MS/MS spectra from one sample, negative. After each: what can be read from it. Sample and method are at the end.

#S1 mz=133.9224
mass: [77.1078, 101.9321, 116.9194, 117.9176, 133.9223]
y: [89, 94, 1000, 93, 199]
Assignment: Likely inorganic or metal-containing ion. RT 13.0 min. CE 21.5.

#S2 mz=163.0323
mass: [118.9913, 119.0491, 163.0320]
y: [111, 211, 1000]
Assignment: Ion formula C9H8OP-; adduct and structure open. May be an in-source fragment. RT 13.1 min. CE 21.5.

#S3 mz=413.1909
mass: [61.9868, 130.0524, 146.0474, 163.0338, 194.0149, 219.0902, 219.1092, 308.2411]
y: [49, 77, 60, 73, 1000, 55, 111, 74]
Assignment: Ion C23H29N2O3S-, likely [M-H]- of C23H30N2O3S; structure open. RT 13.1 min. CE 21.5.
Ranked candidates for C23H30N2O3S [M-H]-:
  Cc1ccc2nc(S(=O)(=O)Cc3cc(C(C)(C)C)c(O)c(C(C)(C)C)c3)[nH]c2c1 (in silico) 15%
  something else 85%
Annotated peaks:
  219.1092 C13H17NS-•
  194.0149 C8H6N2O2S-•
  163.0338 C8H7N2S-

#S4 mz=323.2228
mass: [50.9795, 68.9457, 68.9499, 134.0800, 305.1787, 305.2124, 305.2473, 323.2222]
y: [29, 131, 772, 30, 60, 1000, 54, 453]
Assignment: Ion C19H31O4-, likely [M-H]- of C19H32O4; structure open. RT 13.4 min. CE 21.5.
Annotated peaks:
  323.2222 C19H31O4- precursor
  305.2124 C19H29O3-

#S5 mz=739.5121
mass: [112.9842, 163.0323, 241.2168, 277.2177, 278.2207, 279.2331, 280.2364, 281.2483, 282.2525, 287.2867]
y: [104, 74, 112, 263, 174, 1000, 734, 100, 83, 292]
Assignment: Lipid PE 36:4 (C41H74NO8P, [M-H]-); chains and positions are not fixed. The selected precursor is its M+1 isotope peak. RT 13.5 min. CE 21.5.

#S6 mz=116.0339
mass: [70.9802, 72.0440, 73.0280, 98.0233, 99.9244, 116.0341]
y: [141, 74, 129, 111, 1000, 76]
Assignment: Unknown. The spectrum may be mixed. RT 14.1 min. CE 21.5.

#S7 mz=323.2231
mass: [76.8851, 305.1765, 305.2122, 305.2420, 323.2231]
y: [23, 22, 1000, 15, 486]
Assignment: Ion C19H31O4-, likely [M-H]- of C19H32O4; structure open. RT 14.2 min. CE 21.5.
Annotated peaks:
  323.2231 C19H31O4- precursor
  305.2122 C19H29O3-

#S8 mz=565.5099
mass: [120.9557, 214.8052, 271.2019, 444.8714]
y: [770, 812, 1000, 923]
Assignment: Likely inorganic or metal-containing ion. RT 14.2 min. CE 21.5.

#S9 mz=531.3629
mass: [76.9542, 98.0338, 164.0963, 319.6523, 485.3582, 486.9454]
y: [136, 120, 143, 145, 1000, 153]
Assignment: Neutral losses: CH2O2 to 485.3582. Formula candidates: C31H51N2O3S- (35% of fragment height). RT 14.4 min. CE 21.5.

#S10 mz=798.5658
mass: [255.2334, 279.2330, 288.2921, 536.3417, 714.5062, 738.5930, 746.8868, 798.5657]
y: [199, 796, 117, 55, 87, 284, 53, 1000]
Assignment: Best ion formula, uncertain: C44H81NO9P-. Another ion of the same compound would help confirm this. RT 14.6 min. CE 21.5.
Annotated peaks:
  798.5657 C44H81NO9P- precursor
  714.5062 C39H73NO8P-
  279.2330 C18H31O2-
  255.2334 C16H31O2-

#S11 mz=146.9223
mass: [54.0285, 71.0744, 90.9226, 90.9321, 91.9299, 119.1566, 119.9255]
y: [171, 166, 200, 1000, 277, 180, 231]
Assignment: Likely inorganic or metal-containing ion. RT 14.7 min. CE 21.5.

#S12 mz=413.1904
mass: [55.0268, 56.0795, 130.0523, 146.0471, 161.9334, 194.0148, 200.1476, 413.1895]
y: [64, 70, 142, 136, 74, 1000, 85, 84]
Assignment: Ion C23H29N2O3S-, likely [M-H]- of C23H30N2O3S; structure open. RT 14.7 min. CE 21.5.
Ranked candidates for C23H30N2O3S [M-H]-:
  Cc1ccc2nc(S(=O)(=O)Cc3cc(C(C)(C)C)c(O)c(C(C)(C)C)c3)[nH]c2c1 (in silico) 15%
  something else 85%
Annotated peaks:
  413.1895 C23H29N2O3S- precursor
  200.1476 C11H22NS-
  194.0148 C8H6N2O2S-•

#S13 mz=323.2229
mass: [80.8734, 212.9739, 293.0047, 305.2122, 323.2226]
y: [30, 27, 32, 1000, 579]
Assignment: Ion C19H31O4-, likely [M-H]- of C19H32O4; structure open. RT 14.7 min. CE 21.5.
Annotated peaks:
  323.2226 C19H31O4- precursor
  305.2122 C19H29O3-

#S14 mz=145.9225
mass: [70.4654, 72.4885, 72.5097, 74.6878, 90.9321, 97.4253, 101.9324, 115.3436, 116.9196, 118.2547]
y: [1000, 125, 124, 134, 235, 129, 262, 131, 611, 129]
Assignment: Likely inorganic or metal-containing ion. The spectrum may be mixed. RT 14.7 min. CE 21.5.

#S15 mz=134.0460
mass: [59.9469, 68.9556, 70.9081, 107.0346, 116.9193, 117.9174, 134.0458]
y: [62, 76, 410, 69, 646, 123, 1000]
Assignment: Not annotated. The spectrum may be mixed. RT 14.8 min. CE 21.5.

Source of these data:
Source: Solanum lycopersicum
MS platform: Thermo Q Exactive Plus Orbitrap
Sample: material: roots; extract: isopropanol/chloroform/methanol lipid extraction; strain: Moneymaker; method: C30 reversed phase, negative mode; treatment: control (no waterlogging)
Title: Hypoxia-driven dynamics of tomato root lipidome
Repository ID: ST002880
